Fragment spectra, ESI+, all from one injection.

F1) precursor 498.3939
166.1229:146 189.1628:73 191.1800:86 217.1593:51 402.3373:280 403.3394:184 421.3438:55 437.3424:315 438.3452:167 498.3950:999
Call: Tentative composition C32H52NO3+. Observed at 12.9 min.
Peaks: 166.1229: C10H16NO+ | 189.1628: C14H21+ | 191.1800: C14H23+ | 217.1593: C15H21O+ | 402.3373: C26H44NO2+ loss of C6H8O | 421.3438: C30H45O+ loss of C2H7NO2 | 437.3424: C30H45O2+ loss of C2H7NO | 498.3950: precursor
Structure candidates for C32H51NO3 [M+H]+, most likely first: CON(C)C(=O)C12CCC(C)(C)CC1C1=CCC3C4(C)CCC(=O)C(C)(C)C4CCC3(C)C1(C)CC2: 0.11 | CON(C)C(=O)C12CCC(C)C(C)C1C1=CCC3C4(C)CCC(=O)C(C)(C)C4CCC3(C)C1(C)CC2: 0.06 | other: 0.83

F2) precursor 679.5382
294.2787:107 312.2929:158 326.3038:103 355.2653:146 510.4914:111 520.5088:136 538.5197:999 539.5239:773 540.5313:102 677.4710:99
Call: Tentatively the lipid PE-Cer 34:0;O3 (C36H75N2O7P, [M+H]+). Observed at 13.1 min.
Peaks: 294.2787: C19H36NO+ | 326.3038: C20H40NO2+ | 520.5088: C34H66NO2+ loss of C2H10NO5P | 538.5197: C34H68NO3+ loss of C2H8NO4P | 540.5313: C34H70NO3+ loss of C2H6NO4P

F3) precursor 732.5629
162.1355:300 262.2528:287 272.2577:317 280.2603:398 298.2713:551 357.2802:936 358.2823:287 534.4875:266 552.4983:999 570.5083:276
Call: C40H78NO10+; most likely C40H77NO10 as [M+H]+. No structure assigned. Observed at 13.3 min.

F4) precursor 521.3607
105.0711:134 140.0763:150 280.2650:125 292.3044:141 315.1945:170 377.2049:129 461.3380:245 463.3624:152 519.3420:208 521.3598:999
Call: Tentative composition C32H50NaO4+. A better scan would help confirm this. Observed at 13.2 min.

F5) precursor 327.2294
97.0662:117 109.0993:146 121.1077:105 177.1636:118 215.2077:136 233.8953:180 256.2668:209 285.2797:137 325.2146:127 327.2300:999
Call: Tentative composition C20H32NaO2+. Observed at 13.2 min.

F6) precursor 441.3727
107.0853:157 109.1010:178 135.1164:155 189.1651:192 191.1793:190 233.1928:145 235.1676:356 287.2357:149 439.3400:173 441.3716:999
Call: C30H49O2+; most likely C30H48O2 as [M+H]+. No structure assigned. Observed at 13.0 min.

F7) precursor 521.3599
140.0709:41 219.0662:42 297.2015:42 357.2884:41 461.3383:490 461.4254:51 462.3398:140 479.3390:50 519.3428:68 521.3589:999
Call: Tentative composition C32H50NaO4+. Observed at 13.1 min.
Peaks: 297.2015: C15H30NaO4+ | 461.3383: C30H46NaO2+ loss of C2H4O2 | 521.3589: precursor
Structure candidates for C32H50O4 [M+Na]+, most likely first: CC(=O)OC1CCC2(C)C(CCC3(C)C2CC=C2C4CC(C)(C)CCC4(C)CCC23C)C1(C)C(=O)O: 0.27 | CC(=O)OC1CCC2(C)C(CCC3(C)C2CC=C2C4CC(C)(C(=O)O)CCC4(C)CCC23C)C1(C)C: 0.03 | other: 0.70

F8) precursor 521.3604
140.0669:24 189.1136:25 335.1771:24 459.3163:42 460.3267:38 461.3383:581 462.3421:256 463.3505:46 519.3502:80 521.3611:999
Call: C32H50NaO4+; most likely C32H50O4 as [M+Na]+. No structure assigned. Observed at 13.0 min.
Peaks: 461.3383: C30H46NaO2+ loss of C2H4O2 | 521.3611: precursor

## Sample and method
Listed for the study as a whole: Homo sapiens, Rattus norvegicus
Instrument: maXis
Preparation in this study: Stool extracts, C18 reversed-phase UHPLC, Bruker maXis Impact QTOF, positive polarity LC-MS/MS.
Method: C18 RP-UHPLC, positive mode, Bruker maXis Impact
Material: stool
Study: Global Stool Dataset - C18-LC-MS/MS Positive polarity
Keywords: Stool
